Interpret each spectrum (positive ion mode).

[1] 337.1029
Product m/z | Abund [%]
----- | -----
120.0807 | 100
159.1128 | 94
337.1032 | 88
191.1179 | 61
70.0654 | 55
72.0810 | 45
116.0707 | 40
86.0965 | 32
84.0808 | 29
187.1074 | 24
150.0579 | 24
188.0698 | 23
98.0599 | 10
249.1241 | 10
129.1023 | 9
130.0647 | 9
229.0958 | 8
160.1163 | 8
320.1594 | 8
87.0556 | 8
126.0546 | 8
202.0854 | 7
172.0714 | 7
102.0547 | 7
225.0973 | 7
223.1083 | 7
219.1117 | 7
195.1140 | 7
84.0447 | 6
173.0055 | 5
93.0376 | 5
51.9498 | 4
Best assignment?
Low-mass fragments fit 120.0807 C8H10N+, 72.0810 C4H10N+, 70.0654 C4H8N+. Possible markers: 120.0807 (phenylalanine immonium), 70.0654 (proline immonium). Ranked ion formulas (unconfirmed): C15H17N2O7+ (89% of fragment height); C16H21N2O2S2+ (89% of fragment height). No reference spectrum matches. Elutes at 1.0 min.

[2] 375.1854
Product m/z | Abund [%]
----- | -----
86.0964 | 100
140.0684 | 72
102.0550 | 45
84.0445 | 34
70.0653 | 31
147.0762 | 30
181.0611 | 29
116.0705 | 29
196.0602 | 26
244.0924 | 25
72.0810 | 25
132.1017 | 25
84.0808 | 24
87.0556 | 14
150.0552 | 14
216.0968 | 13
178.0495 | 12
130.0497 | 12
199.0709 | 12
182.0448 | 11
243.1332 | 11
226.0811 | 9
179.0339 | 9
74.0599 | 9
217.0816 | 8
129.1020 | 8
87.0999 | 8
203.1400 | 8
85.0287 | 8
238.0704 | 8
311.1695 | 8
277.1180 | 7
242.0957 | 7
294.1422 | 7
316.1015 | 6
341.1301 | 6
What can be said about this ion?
Ion C15H27N4O7+, likely [M+H]+ of C15H26N4O7; structure open. A better scan would help confirm this. Confidence 0.81. Elutes at 1.0 min.

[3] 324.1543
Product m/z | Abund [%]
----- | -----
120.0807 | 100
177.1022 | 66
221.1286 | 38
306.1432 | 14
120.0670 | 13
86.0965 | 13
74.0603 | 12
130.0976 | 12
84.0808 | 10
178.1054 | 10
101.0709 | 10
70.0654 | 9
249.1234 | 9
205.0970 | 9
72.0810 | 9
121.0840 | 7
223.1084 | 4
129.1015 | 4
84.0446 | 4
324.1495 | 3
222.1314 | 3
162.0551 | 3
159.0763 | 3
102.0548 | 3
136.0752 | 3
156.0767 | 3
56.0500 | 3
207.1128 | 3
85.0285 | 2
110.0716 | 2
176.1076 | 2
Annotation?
Losses from the precursor: H2O to 306.1432. Fragment formulas: 221.1286 C12H17N2O2+, 177.1022 C10H13N2O+, 120.0807 C8H10N+. [M+H]+ of C15H21N3O5; a weak lead is Gly-Phe-Thr, CC(O)C(NC(=O)C(Cc1ccccc1)NC(=O)CN)C(=O)O or something close to it. Confidence 0.59. Elutes at 1.0 min.
Chance of each structure for C15H21N3O5 [M+H]+: 0.59 Gly-Phe-Thr, CC(O)C(NC(=O)C(Cc1ccccc1)NC(=O)CN)C(=O)O; 0.05 Phe-Gly-Thr, CC(O)C(NC(=O)CNC(=O)C(N)Cc1ccccc1)C(=O)O; 0.36 something else

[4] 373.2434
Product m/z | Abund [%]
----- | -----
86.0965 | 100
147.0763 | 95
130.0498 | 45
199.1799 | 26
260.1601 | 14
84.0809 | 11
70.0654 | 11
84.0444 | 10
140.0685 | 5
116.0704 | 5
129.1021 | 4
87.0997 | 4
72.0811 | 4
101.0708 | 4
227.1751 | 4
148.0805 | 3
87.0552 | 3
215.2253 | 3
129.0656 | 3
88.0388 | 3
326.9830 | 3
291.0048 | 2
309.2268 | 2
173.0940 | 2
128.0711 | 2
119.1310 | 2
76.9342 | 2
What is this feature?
[M+H]+ of C17H32N4O5; a weak lead is Ile-Ile-Gln, CCC(C)C(N)C(=O)NC(C(=O)NC(CCC(N)=O)C(=O)O)C(C)CC or something close to it. Class: Polypeptides. Confidence 0.52. Elutes at 1.0 min.
Chance of each structure for C17H32N4O5 [M+H]+: 0.12 Leu-Leu-Gln, CC(C)CC(N)C(=O)NC(CC(C)C)C(=O)NC(CCC(N)=O)C(=O)O; 0.09 Ile-Ile-Gln, CCC(C)C(N)C(=O)NC(C(=O)NC(CCC(N)=O)C(=O)O)C(C)CC; 0.08 Leu-Ile-Gln, CCC(C)C(NC(=O)C(N)CC(C)C)C(=O)NC(CCC(N)=O)C(=O)O; 0.07 Ile-Leu-Gln, CCC(C)C(N)C(=O)NC(CC(C)C)C(=O)NC(CCC(N)=O)C(=O)O; 0.64 something else

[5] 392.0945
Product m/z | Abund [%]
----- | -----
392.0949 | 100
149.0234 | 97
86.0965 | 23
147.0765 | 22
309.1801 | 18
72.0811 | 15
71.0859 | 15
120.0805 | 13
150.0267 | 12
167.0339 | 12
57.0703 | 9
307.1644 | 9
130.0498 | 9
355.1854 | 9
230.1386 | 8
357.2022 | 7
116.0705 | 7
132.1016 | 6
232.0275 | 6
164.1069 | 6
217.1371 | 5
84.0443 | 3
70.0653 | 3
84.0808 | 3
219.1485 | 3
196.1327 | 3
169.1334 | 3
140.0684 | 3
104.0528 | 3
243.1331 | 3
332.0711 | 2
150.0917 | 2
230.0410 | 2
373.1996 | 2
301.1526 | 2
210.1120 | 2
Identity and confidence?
Low-mass fragments fit 86.0965 C5H12N+, 72.0811 C4H10N+, 71.0859 C5H11+. Possible markers: 86.0965 (leucine or isoleucine immonium). No confident formula. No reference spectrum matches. Elutes at 1.0 min.

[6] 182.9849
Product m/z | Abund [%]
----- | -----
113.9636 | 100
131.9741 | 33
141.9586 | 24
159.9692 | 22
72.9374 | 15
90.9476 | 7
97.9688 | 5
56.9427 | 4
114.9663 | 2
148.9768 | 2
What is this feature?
Likely inorganic or metal-containing ion. Confidence 0.80. Elutes at 1.0 min.

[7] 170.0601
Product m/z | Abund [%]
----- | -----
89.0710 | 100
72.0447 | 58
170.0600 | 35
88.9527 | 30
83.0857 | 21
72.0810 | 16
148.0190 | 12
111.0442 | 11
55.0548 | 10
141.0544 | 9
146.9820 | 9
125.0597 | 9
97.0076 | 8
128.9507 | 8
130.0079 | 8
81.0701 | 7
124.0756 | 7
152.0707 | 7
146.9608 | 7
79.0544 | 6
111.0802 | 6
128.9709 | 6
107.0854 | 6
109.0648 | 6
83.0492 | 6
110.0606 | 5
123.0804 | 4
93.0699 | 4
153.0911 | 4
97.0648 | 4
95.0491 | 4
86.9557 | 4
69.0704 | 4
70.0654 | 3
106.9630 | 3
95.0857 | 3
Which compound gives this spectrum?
Ion formula probably C11H8NO+. The call may need more than this one scan. Much of the strong signal is not assigned to this ion. Elutes at 1.0 min.

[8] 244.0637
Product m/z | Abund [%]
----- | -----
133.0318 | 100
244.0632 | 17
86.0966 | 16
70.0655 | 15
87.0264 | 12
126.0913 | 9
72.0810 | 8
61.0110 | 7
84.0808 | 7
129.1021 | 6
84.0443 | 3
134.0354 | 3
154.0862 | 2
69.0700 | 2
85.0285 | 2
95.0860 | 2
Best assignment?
Low-mass fragments fit 86.0966 C5H12N+, 72.0810 C4H10N+, 70.0655 C4H8N+. Possible markers: 86.0966 (leucine or isoleucine immonium). Ranked ion formulas (unconfirmed): C10H14NO4S+ (84% of fragment height). The first would be C10H13NO4S as [M+H]+. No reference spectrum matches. Elutes at 1.0 min.

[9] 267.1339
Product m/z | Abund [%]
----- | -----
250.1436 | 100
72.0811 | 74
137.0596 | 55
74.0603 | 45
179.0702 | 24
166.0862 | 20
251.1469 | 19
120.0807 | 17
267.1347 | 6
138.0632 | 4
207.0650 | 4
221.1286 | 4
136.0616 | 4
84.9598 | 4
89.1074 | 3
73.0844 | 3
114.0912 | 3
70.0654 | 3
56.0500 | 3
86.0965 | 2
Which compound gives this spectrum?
Ion formula probably C13H19N2O4+. Confidence 0.64. Elutes at 1.1 min.

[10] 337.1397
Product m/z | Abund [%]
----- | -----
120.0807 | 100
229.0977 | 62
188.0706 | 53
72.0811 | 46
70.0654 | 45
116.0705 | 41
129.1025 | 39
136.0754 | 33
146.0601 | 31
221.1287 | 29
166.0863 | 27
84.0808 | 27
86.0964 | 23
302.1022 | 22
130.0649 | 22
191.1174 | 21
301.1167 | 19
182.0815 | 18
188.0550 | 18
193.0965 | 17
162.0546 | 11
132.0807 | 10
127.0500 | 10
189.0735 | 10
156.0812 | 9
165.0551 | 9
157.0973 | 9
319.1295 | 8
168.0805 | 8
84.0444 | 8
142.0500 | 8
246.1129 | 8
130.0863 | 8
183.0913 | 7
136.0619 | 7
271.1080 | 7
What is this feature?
Losses from the precursor: H2O + NH3 to 302.1022. Ion C16H21N2O6+, likely [M+H]+ of C16H20N2O6; structure open. A better scan would help confirm this. Confidence 0.84. Elutes at 1.1 min.

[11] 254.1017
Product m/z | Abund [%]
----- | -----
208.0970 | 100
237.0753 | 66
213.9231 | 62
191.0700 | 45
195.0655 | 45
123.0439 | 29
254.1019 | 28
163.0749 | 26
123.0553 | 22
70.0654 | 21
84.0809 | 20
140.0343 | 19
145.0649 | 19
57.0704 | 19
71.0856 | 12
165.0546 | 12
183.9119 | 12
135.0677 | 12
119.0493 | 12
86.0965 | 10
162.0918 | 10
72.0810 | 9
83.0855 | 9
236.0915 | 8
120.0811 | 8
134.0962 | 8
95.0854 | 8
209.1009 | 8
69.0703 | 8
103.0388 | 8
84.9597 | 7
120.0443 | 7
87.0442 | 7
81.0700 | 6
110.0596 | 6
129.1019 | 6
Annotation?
Losses from the precursor: NH3 to 237.0753, CH2O2 to 208.0970. Ion C12H16NO5+, likely [M+H]+ of C12H15NO5; structure open. Confidence 0.80. Elutes at 1.1 min.
Chance of each structure for C12H15NO5 [M+H]+: 0.21 2-amino-3-[4-[(1S)-1-carboxyethoxy]phenyl]propanoic acid, CC(Oc1ccc(CC(N)C(=O)O)cc1)C(=O)O; 0.79 something else

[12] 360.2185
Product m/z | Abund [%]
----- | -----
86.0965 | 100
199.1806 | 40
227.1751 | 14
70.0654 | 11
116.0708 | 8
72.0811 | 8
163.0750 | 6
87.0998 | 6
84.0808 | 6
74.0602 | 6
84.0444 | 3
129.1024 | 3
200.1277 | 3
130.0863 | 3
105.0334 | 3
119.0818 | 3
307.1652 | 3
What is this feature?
Low-mass fragments fit 116.0708 C5H10NO2+, 86.0965 C5H12N+, 70.0654 C4H8N+. Possible markers: 86.0965 (leucine or isoleucine immonium). No confident formula. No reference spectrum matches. Elutes at 1.1 min.

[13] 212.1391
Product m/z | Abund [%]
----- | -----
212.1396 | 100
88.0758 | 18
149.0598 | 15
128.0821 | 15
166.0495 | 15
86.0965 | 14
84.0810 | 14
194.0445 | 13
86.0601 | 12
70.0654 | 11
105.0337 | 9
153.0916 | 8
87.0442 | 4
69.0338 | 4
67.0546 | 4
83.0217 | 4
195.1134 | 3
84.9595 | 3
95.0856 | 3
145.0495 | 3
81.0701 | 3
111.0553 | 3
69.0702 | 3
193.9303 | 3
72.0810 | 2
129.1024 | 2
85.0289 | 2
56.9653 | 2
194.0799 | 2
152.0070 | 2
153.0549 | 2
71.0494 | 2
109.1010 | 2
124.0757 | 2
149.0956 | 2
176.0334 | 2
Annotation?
Losses from the precursor: NH3 to 195.1134. Ion formula probably C10H18N3O2+. The call may need more than this one scan. Confidence 0.76. Elutes at 1.1 min.
Chance of each structure: 0.14 O=C1C2CCCN2C(=O)C2CCCN12 as [M+NH4]+; 0.11 NCCCC1NC(=O)C2CCCN2C1=O as [M+H]+; 0.03 C=CCC1NC(=O)C2CCCN2C1=O as [M+NH4]+; 0.72 something else

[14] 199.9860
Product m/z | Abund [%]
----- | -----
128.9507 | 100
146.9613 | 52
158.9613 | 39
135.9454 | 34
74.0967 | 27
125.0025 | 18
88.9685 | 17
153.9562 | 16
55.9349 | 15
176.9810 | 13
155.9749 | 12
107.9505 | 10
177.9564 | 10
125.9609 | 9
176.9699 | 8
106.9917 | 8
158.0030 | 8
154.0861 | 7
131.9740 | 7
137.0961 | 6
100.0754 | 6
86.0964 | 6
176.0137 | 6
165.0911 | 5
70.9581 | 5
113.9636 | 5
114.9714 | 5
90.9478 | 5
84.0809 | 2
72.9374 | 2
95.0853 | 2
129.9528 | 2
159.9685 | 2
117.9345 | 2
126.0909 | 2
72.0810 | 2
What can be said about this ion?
Likely inorganic or metal-containing ion. Confidence 0.80. Elutes at 1.1 min.

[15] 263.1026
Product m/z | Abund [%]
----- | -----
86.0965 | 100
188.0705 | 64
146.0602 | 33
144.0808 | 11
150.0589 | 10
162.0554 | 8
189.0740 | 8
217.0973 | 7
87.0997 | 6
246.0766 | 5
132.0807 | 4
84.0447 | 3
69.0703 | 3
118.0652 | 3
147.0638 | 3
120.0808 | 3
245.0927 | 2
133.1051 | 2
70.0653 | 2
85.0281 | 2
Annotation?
Losses from the precursor: C2H5NO2 to 188.0705. Main product ions: 188.0705 C11H10NO2+, 162.0554 C9H8NO2+, 146.0602 C9H8NO+, 144.0808 C10H10N+. Ion C13H15N2O4+, likely [M+H]+ of C13H14N2O4; structure open. Confidence 0.98. Elutes at 1.1 min.

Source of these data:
Source: Mus musculus
Acquired on: Q Exactive
Strain: C57BL/6N
Material: feces
Method: C18 UHPLC, Q Exactive, positive mode
Title: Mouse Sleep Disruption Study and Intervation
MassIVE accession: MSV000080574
